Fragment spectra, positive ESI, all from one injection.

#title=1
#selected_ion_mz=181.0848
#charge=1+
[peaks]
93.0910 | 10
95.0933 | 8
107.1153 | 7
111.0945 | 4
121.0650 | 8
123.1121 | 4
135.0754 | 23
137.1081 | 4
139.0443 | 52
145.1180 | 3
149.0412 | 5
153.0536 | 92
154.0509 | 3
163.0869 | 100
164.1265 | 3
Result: Tentative composition C10H13O3+. This scan alone may not settle the call. Much of the strong signal is not assigned to this ion. Retention 11.2 min.

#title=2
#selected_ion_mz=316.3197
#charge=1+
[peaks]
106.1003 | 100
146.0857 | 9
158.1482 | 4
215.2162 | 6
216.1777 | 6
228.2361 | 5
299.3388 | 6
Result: Tentative composition C19H42NO2+. This scan alone may not settle the call. Much of the strong signal is not assigned to this ion. Retention 11.3 min.

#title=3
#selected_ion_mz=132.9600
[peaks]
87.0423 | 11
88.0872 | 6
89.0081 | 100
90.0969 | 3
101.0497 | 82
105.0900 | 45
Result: Likely inorganic or metal-containing ion. This scan alone may not settle the call. (p = 0.78). Retention 11.4 min.

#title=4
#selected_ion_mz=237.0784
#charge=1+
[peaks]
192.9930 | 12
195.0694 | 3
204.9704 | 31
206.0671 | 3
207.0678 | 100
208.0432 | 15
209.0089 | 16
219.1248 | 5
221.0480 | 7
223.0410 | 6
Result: Likely siloxane background ion. This scan alone may not settle the call. (p = 0.93). Retention 11.4 min.

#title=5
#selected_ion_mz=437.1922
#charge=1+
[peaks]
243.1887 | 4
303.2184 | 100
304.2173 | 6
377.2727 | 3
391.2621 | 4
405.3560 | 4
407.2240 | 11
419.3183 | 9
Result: Tentative composition C24H30NaO6+. Another ion of the same compound would help confirm this. Much of the strong signal is not assigned to this ion. Retention 11.5 min.

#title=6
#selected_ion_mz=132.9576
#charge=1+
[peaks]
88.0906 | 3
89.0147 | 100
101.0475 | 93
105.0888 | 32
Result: Likely inorganic or metal-containing ion. This scan alone may not settle the call. (p = 0.71). Retention 11.6 min.

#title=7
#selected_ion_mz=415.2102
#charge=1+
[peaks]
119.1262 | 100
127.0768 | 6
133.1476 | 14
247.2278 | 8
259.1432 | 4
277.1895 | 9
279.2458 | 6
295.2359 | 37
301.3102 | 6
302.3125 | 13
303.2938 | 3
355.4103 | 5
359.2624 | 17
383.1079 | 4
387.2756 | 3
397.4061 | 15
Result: Tentative composition C24H31O6+. This scan alone may not settle the call. Much of the strong signal is not assigned to this ion. Retention 11.6 min.

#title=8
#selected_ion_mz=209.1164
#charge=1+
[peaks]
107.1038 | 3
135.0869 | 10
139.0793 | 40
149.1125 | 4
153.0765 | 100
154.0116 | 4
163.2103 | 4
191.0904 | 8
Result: Tentative composition C12H17O3+. This scan alone may not settle the call. Much of the strong signal is not assigned to this ion. Retention 11.7 min.

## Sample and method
Organism: Homo sapiens
Instrument: LTQ Orbitrap Velos (Thermo Scientific)
Run details: material: maternal plasma
Data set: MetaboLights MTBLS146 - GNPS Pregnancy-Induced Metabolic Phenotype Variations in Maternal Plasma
Tags: Homo sapiens
